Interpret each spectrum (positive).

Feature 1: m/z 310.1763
63.8937:1 65.9698:1 83.0606:2 84.0445:8[C4H6NO+] 91.0543:5[C7H7+] 101.0711:2 129.0661:15[C5H9N2O2+] 130.0503:100[C5H8NO3+] 131.0536:5 134.1686:1 136.0762:15[C8H10NO+] 136.8550:2 147.0768:13[C5H11N2O3+] 178.0275:1 247.1081:5[C13H15N2O3+ (loss of C2H9NO)] 248.0918:8 265.1184:23[C13H17N2O4+ (loss of C2H7N)] 266.1218:3
Which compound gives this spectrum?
Best ion formula, uncertain: C15H24N3O4+. Class: Carboxylic acids and derivatives. RT = 113 s

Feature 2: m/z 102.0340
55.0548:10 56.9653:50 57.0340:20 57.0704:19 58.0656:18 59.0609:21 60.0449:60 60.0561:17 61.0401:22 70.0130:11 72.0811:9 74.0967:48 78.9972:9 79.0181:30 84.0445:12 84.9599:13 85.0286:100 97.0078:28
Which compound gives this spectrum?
No confident formula. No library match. RT = 114 s

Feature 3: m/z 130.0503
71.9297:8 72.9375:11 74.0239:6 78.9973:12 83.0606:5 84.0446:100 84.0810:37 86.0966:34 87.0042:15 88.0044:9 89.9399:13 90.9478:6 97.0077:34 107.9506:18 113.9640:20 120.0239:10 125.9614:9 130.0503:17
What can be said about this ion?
The ion is C5H8NO3+. May be an in-source fragment. Some main peaks are unassigned, so the spectrum may be mixed. RT = 114 s

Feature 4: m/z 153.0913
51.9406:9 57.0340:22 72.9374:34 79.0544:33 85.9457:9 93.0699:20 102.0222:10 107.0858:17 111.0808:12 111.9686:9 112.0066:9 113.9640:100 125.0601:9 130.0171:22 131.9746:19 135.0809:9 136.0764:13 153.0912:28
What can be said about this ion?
Likely formula C9H12O2 ([M+H]+, ion C9H13O2+). Some main peaks are unassigned, so the spectrum may be mixed. RT = 116 s

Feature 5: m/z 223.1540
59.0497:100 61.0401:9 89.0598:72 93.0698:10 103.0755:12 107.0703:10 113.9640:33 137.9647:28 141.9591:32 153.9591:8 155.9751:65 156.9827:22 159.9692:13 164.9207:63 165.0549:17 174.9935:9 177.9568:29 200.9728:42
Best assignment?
Likely formula C10H22O5 ([M+H]+, ion C10H23O5+). Some main peaks are unassigned, so the spectrum may be mixed. RT = 119 s

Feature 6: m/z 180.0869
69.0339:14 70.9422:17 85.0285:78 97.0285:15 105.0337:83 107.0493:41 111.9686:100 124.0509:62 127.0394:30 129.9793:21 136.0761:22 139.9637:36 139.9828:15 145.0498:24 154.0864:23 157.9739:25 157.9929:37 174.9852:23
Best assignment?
The ion is C6H14NO5+. A better scan would help confirm this. Some main peaks are unassigned, so the spectrum may be mixed. RT = 119 s

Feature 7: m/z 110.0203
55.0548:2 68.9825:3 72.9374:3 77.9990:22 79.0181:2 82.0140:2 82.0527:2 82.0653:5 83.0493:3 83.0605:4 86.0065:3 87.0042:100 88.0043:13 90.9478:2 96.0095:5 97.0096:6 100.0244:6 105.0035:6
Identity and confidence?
Reads as magnesium adduct ion (MgC2H4N3O+). RT = 121 s

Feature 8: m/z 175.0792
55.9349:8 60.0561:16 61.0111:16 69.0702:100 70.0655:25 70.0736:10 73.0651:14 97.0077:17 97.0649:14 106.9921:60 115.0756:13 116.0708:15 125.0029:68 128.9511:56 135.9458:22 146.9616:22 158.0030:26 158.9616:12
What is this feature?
Small ions: 115.0756 C6H11O2+, 97.0649 C6H9O+, 73.0651 C4H9O+, 69.0702 C5H9+. No confident formula. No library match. RT = 122 s

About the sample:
Organism or sample type: Homo sapiens
Acquired on: Q Exactive
Study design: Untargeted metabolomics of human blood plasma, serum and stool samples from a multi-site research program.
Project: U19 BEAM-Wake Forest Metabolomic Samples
